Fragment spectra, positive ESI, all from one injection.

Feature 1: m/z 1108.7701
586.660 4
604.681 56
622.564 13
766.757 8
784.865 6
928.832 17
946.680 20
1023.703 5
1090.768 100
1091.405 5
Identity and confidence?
Ion formula probably C58H110NO18+. tR 22.7 min.

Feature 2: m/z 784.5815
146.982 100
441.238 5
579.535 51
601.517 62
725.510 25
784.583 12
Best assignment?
Ion formula probably C42H84NNaO8P+. Likely class: Glycerophospholipids. tR 21.8 min.
Peak assignments: m/z 784.583 C42H84NNaO8P+ (precursor) | m/z 725.510 C39H75NaO8P+ loss of C3H9N | m/z 441.238 C21H39NaO6P+ | m/z 146.982 C2H5NaO4P+

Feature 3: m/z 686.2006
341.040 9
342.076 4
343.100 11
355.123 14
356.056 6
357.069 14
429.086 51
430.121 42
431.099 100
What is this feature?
Likely siloxane background ion. A better scan would help confirm this. tR 21.8 min.

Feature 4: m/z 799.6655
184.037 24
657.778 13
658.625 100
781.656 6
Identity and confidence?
Tentatively the lipid SM 41:2;O2 (C46H91N2O6P, [M+H]+). A better scan would help confirm this. tR 22.9 min.
Peak assignments: m/z 781.656 C46H90N2O5P+ loss of H2O | m/z 658.625 C40H85NO3P+ | m/z 184.037 C4H11NO5P+

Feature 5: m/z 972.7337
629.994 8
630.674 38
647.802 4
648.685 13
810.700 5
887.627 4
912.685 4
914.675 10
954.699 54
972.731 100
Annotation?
Ion formula probably C54H102NO13+. A better scan would help confirm this. tR 22.9 min.

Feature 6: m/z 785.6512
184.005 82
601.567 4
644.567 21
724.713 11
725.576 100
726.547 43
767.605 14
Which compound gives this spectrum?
Ion formula probably C45H90N2O6P+. A better scan would help confirm this. tR 22.5 min.

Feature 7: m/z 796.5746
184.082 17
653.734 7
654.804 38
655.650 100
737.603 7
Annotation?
Ion formula probably C45H81NO8P+. What was isolated is the M+2 isotope of that ion. tR 21.6 min.

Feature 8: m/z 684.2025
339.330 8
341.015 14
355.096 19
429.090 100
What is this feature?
Likely siloxane background ion. A better scan would help confirm this. tR 21.8 min.

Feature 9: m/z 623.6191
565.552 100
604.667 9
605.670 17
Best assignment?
Likely inorganic or metal-containing ion. A better scan would help confirm this. tR 22.8 min.

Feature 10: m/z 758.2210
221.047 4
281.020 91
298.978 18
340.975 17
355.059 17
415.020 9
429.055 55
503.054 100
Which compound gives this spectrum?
Likely siloxane background ion. A better scan would help confirm this. tR 22.7 min.

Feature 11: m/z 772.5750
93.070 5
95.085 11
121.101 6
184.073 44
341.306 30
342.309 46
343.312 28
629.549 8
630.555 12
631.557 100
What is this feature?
Ion formula probably C43H81NO8P+. Likely class: Glycerophospholipids. What was isolated is the M+2 isotope of that ion. tR 22.1 min.

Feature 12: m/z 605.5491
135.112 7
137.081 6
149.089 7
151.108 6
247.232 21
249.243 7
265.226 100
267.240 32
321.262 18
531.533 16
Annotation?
Ion formula probably C39H73O4+. tR 22.2 min.

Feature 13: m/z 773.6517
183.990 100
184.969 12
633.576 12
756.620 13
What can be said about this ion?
The ion is C44H90N2O6P+. A better scan would help confirm this. tR 22.6 min.

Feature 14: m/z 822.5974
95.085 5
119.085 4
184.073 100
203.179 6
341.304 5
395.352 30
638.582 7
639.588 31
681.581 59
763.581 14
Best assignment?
Ion formula probably C47H85NO8P+. Likely class: Glycerophospholipids. tR 22.5 min.
Peak assignments: m/z 681.581 C45H77O4+ | m/z 395.352 C25H47O3+ | m/z 341.304 C21H41O3+ | m/z 203.179 C15H23+ | m/z 184.073 C5H15NO4P+ | m/z 119.085 C9H11+ | m/z 95.085 C7H11+

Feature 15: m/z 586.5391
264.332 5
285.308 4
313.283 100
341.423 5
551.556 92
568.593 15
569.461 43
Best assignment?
The ion is C35H72NO5+. A better scan would help confirm this. Much of the strong signal is not assigned to this ion. tR 23.1 min.

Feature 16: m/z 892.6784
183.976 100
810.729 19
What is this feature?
The ion is C52H95NO8P+. A better scan would help confirm this. tR 22.8 min.

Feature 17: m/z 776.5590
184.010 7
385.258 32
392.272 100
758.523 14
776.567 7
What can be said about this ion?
The ion is C45H79NO7P+. Likely class: Glycerophospholipids. A better scan would help confirm this. tR 21.5 min.
Peak assignments: m/z 776.567 C45H79NO7P+ (precursor) | m/z 758.523 C45H75O7P+•

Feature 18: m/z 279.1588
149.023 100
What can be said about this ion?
Likely formula C16H22O4 ([M+H]+, ion C16H23O4+). Likely class: Benzene and substituted derivatives. tR 22.9 min.
Peak assignments: m/z 149.023 C8H5O3+
Candidates for C16H22O4 [M+H]+, with the chance of each: Dibutyl phthalate, CCCCOC(=O)c1ccccc1C(=O)OCCCC: 0.30 | Diisobutyl phthalate, CC(C)COC(=O)c1ccccc1C(=O)OCC(C)C: 0.11 | MEHP, CCCCC(CC)COC(=O)c1ccccc1C(=O)O: 0.07 | Octyl hydrogen phthalate, CCCCCCCCOC(=O)c1ccccc1C(=O)O: 0.05 | other: 0.47

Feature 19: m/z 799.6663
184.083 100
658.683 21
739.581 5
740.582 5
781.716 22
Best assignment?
The ion is C46H92N2O6P+. A better scan would help confirm this. tR 22.5 min.

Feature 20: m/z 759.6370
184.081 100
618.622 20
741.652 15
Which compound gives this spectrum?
Ion formula probably C43H88N2O6P+. tR 21.9 min.

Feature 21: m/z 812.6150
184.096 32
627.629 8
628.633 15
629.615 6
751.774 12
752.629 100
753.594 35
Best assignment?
Probably PC 38:3, C46H86NO8P, as [M+H]+. tR 21.9 min.
Peak assignments: m/z 627.629 C40H83O4+ | m/z 184.096 C9H14NO3+

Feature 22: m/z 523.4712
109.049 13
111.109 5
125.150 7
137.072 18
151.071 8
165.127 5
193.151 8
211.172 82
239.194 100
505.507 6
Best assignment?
The ion is C33H63O4+. A better scan would help confirm this. tR 21.9 min.

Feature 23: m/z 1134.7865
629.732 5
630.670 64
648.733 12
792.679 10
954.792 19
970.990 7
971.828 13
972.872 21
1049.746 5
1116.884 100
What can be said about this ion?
Ion formula probably C60H112NO18+. A better scan would help confirm this. tR 22.7 min.

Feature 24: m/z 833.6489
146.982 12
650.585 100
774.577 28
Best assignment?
Likely formula C47H91N2O6P ([M+Na]+, ion C47H91N2NaO6P+). Likely class: Sphingolipids. tR 22.2 min.
Peak assignments: m/z 774.577 C44H82NNaO6P+ loss of C3H9N | m/z 146.982 C2H5NaO4P+

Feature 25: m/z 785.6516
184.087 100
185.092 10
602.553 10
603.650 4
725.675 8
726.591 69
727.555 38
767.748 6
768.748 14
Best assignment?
Ion formula probably C45H90N2O6P+. tR 21.9 min.
Peak assignments: m/z 184.087 C13H12O+•

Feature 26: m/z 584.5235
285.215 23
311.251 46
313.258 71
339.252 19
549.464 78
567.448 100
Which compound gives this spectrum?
Ion formula probably C35H70NO5+. Much of the strong signal is not assigned to this ion. tR 22.0 min.

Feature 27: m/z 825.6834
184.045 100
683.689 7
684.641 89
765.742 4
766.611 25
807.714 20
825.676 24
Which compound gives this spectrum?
Ion formula probably C48H94N2O6P+. A better scan would help confirm this. tR 22.8 min.

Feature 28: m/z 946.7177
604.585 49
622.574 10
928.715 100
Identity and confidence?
Ion formula probably C52H100NO13+. tR 23.0 min.

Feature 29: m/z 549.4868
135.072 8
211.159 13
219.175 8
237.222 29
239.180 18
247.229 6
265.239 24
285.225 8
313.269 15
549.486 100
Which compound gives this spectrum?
Ion formula probably C35H65O4+. tR 22.0 min.

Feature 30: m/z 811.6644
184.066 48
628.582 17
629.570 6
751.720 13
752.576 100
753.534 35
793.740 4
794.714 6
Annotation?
Ion formula probably C47H92N2O6P+. A better scan would help confirm this. tR 22.1 min.

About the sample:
Organism or sample type: Homo sapiens
Mass spectrometer: LTQ Orbitrap Velos
Material: cultured cells (lipid extract)
Strain: Huh7 cell line
Time: 24 h post infection
Treatment: mock infection
Method: positive ion mode lipidomics, LC-MS/MS
Data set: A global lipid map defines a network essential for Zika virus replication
Keywords: lipidomics, Zika virus
MassIVE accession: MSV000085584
